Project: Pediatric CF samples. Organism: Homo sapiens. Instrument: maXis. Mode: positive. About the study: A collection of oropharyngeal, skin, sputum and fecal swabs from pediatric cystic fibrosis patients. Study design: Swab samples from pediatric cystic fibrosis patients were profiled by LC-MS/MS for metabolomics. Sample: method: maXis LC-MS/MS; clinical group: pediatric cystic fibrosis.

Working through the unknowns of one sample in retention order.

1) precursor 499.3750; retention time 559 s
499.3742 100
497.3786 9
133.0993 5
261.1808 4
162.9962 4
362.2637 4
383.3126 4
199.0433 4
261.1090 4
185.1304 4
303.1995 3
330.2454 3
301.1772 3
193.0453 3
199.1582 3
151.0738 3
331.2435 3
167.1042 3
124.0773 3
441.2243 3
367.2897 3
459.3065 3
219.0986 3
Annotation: Tentative composition C30H52NaO4+. A better scan would help confirm this.

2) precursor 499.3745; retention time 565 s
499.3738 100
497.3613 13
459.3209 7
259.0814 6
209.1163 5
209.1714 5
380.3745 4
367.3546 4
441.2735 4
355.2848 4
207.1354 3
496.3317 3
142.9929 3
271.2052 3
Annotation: Tentative composition C30H52NaO4+. A better scan would help confirm this.

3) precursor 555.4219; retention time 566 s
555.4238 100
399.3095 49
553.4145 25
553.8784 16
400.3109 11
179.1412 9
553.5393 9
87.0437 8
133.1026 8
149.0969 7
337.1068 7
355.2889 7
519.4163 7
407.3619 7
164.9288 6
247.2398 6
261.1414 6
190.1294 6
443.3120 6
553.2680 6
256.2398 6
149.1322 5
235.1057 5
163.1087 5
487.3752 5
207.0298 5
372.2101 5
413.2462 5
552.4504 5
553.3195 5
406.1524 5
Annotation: Small ions: 149.1322 C11H17+, 87.0437 C4H7O2+. No formula scored well. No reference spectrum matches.

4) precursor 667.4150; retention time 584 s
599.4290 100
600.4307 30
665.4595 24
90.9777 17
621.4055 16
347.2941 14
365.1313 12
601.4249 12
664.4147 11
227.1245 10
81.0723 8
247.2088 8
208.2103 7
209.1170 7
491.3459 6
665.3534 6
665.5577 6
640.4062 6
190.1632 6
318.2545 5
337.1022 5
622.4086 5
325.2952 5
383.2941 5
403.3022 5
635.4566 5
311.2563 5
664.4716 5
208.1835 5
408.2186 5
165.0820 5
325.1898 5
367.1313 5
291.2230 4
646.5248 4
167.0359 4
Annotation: Tentative composition C38H60NaO8+. A better scan would help confirm this. Confidence 0.80.
Peak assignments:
209.1170 C12H17O3+
227.1245 C10H20NaO4+
337.1022 C18H18NaO5+
347.2941 C23H39O2+
383.2941 C26H39O2+
403.3022 C22H43O6+
491.3459 C31H48NaO3+

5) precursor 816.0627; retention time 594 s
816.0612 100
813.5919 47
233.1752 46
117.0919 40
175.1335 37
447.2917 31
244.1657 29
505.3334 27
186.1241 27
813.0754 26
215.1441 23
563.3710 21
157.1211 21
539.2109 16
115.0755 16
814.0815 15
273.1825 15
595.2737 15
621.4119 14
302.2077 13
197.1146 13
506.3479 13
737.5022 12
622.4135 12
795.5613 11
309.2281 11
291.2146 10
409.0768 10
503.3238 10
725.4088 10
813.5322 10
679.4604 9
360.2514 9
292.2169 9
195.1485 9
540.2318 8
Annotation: Small ions: 115.0755 C6H11O2+. No formula scored well. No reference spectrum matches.

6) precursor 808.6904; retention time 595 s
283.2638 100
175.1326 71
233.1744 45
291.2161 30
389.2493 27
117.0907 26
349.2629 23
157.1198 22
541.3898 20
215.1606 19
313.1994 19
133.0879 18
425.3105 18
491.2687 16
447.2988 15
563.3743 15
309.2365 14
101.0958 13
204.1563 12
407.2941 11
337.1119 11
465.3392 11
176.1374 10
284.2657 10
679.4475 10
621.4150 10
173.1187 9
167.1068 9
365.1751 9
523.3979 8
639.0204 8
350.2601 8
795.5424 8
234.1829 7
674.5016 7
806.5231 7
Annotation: Small ions: 167.1068 C10H15O2+, 117.0907 C6H13O2+, 101.0958 C6H13O+. No formula scored well. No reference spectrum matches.

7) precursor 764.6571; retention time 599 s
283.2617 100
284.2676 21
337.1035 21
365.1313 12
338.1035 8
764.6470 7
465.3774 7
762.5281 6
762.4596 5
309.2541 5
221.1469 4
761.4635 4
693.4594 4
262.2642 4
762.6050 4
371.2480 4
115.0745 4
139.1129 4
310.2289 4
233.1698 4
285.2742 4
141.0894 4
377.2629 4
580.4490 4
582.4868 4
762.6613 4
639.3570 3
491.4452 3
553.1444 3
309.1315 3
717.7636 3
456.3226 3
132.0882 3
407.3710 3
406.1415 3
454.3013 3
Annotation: Tentative composition C43H90NO9+. A better scan would help confirm this. Confidence 0.72.
Peak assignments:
283.2617 C18H35O2+
465.3774 C25H53O7+
Possible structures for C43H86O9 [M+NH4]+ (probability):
CCCCCCCCCCCCCCCC(=O)OCCOCCOCCOCCOCCOCCOCCOCCCCCCCCCCCCC 0.34
other 0.66

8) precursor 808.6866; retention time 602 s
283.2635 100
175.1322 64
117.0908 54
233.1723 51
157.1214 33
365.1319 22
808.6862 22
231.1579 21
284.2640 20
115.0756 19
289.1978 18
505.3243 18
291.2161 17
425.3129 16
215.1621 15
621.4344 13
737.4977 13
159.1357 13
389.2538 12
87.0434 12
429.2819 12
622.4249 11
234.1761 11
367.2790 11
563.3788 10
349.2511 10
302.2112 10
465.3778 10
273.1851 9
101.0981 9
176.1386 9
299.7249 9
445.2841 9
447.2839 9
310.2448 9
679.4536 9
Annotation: Tentatively CCCCCCCCCCCCCCCC(=O)OCCOCCOCCOCCOCCOCCOCCOCCOCCCCCCCCCCCCC or a related isomer (C45H90O10, [M+NH4]+). A better scan would help confirm this. Confidence 0.56.
Peak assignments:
87.0434 C4H7O2+
115.0756 C6H11O2+
117.0908 C6H13O2+
157.1214 C9H17O2+
175.1322 C9H19O3+
231.1579 C12H23O4+
273.1851 C18H25O2+
283.2635 C18H35O2+
291.2161 C15H31O5+
302.2112 C19H28NO2+
349.2511 C25H33O+
389.2538 C20H37O7+
425.3129 C24H43NO5+•
429.2819 C23H41O7+
465.3778 C25H53O7+
808.6862 precursor
Possible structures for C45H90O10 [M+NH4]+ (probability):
CCCCCCCCCCCCCCCC(=O)OCCOCCOCCOCCOCCOCCOCCOCCOCCCCCCCCCCCCC 0.56
other 0.44

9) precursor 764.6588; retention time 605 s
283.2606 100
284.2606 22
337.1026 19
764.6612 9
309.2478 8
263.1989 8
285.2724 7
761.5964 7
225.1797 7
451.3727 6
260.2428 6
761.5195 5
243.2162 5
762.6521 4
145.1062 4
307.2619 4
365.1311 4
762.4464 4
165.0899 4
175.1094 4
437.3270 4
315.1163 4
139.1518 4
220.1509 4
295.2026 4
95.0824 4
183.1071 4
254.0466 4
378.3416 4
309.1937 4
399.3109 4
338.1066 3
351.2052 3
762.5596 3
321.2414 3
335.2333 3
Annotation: Tentative composition C43H90NO9+. A better scan would help confirm this.

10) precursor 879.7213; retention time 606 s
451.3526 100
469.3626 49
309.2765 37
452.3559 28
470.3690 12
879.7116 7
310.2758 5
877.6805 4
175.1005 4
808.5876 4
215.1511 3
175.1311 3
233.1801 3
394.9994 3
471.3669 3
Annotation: Tentative composition C58H96NaO4+. Class: Steroids and steroid derivatives. Confidence 0.88.
Peak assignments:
451.3526 C29H48NaO2+
469.3626 C29H50NaO3+
879.7116 precursor

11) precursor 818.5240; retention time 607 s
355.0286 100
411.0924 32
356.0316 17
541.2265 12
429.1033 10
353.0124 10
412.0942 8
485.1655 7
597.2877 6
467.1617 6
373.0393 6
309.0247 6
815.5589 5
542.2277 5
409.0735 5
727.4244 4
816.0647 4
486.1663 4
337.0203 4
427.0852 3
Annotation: Tentative composition C42H76NO14+. This ion alone may not settle the call. Confidence 0.84.
Peak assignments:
309.0247 C13H9O9+
353.0124 C14H9O11+
355.0286 C14H11O11+
373.0393 C14H13O12+
409.0735 C18H17O11+
411.0924 C18H19O11+
429.1033 C18H21O12+

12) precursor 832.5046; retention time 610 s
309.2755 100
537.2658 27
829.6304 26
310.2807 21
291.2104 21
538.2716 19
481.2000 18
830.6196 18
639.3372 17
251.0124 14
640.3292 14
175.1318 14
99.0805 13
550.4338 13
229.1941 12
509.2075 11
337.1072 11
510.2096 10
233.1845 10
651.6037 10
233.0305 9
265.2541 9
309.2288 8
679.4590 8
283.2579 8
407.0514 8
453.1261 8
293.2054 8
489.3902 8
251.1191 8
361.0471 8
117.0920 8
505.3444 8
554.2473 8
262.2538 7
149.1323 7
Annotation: Small ions: 149.1323 C11H17+, 99.0805 C6H11O+. No formula scored well. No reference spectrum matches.

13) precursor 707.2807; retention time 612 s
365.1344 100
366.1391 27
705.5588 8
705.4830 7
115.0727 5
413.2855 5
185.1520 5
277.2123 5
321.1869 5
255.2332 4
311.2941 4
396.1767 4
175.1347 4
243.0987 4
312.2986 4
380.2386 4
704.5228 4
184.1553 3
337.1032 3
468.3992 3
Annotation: Tentative composition C40H44NaO10+. Confidence 0.57.
Peak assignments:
277.2123 C16H30NaO2+
365.1344 C20H22NaO5+

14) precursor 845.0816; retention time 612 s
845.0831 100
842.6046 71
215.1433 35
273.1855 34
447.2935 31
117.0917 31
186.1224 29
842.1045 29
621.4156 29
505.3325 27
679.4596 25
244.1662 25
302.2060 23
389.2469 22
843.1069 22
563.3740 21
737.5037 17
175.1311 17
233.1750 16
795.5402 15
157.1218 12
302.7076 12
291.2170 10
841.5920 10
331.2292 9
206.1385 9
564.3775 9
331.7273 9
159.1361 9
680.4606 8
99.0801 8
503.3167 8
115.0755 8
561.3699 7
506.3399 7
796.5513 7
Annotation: Small ions: 157.1218 C9H17O2+, 115.0755 C6H11O2+. No formula scored well. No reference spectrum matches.

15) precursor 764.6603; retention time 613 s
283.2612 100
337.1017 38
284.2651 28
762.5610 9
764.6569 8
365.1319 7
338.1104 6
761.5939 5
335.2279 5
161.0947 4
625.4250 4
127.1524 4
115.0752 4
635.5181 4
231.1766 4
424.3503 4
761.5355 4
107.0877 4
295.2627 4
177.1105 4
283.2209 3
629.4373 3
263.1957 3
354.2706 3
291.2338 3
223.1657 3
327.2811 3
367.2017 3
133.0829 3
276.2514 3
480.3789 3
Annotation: Tentative composition C43H90NO9+. A better scan would help confirm this. Confidence 0.72.
Peak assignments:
161.0947 C11H13O+
283.2612 C18H35O2+
764.6569 precursor
Possible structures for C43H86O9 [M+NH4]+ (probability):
CCCCCCCCCCCCCCCC(=O)OCCOCCOCCOCCOCCOCCOCCOCCCCCCCCCCCCC 0.34
other 0.66

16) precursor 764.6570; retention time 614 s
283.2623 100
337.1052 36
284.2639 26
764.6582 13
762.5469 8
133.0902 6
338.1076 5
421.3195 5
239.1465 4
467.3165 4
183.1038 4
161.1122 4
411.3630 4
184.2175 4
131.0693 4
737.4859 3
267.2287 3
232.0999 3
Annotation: Tentative composition C43H90NO9+. Confidence 0.74.
Peak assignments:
283.2623 C18H35O2+
764.6582 precursor
Possible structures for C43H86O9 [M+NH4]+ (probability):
CCCCCCCCCCCCCCCC(=O)OCCOCCOCCOCCOCCOCCOCCOCCCCCCCCCCCCC 0.54
other 0.46
